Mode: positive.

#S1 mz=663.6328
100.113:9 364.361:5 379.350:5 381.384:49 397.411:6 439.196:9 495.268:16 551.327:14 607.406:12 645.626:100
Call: Ion C42H83N2O3+, likely [M+H]+ of C42H82N2O3; structure open. Class: Fatty Acyls. Confidence 0.73. Retention time: 766 s.
Peak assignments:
100.113 = C6H14N+
364.361 = C24H46NO+
381.384 = C24H49N2O+
645.626 = C42H81N2O2+ (H2O lost)
Chance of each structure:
CCCCCCC(O)CCCCCCCCCCC(=O)NCCCCCCNC(=O)CCCCCCCCCCC(O)CCCCCC as [M+H-H2O]+ (0.06)
CCCCCCCCC=CCCCCCCCC(=O)NCCCCCCNC(=O)CCCCCCCCCCC(O)CCCCCC as [M+H]+ (in silico) (0.06)
not listed (0.88)

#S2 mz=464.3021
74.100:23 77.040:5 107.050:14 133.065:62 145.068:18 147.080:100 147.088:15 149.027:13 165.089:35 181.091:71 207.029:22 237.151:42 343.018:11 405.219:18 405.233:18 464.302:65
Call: Ion formula probably C26H42NO6+. Confidence 0.81. Retention time: 781 s.
Peak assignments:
77.040 = C6H5+
107.050 = C7H7O+
133.065 = C9H9O+
147.080 = C10H11O+
207.029 = C10H7O5+
237.151 = C14H21O3+
464.302 = C26H42NO6+ precursor

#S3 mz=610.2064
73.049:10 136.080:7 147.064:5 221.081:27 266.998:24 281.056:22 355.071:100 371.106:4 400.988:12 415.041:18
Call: Likely siloxane background ion. Confidence 0.95. Retention time: 768 s.

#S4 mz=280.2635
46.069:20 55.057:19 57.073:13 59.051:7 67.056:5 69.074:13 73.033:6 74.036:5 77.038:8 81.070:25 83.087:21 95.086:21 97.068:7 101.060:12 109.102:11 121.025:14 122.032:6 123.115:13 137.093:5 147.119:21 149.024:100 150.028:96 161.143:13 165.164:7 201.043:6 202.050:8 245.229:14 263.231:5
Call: Low-mass fragments fit 165.164 C12H21+, 109.102 C8H13+, 95.086 C7H11+, 83.087 C6H11+. Retention time: 773 s.

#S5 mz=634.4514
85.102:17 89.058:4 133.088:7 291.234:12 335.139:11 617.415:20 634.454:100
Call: Ion formula probably C33H64NO10+. A better scan would help confirm this. Confidence 0.72. Retention time: 781 s.
Peak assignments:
85.102 = C6H13+
89.058 = C4H9O2+
291.234 = C19H31O2+
634.454 = C33H64NO10+ precursor

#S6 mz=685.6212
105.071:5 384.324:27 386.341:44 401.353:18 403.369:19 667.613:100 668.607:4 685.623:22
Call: Ion C44H81N2O3+, likely [M+H]+ of C44H80N2O3; structure open. Confidence 0.88. Retention time: 739 s.
Peak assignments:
105.071 = C8H9+
384.324 = C26H42NO+
386.341 = C26H44NO+
401.353 = C26H45N2O+
403.369 = C26H47N2O+
667.613 = C44H79N2O2+ (H2O lost)
685.623 = C44H81N2O3+ precursor
Chance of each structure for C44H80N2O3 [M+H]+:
CCCCCCCCCCCCCCCCCC(=O)NCc1cccc(CNC(=O)CCCCCCCCCCC(O)CCCCCC)c1 (0.23)
CCCCCCCCCCCCCCCCCC(=O)NCc1cccc(CNC(=O)CCCCCCCCCCCCCCCCCO)c1 (in silico) (0.03)
not listed (0.74)

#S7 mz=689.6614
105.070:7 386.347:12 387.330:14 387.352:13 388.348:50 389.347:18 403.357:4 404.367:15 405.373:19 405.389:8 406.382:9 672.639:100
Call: Neutral losses: NH3 to 672.639. Low-mass fragments fit 105.070 C8H9+. Retention time: 744 s.

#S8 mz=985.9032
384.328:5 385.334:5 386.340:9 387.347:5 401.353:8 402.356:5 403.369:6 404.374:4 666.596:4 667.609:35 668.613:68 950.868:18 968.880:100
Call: Neutral losses: NH3 to 968.880, H2O + NH3 to 950.868. Retention time: 756 s.

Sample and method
Source given for the study: unidentified soil organisms
MS platform: TripleTOF 5600
Method: positive mode, TripleTOF 5600
Material: soil
Project: Nitrogen deposition soil samples
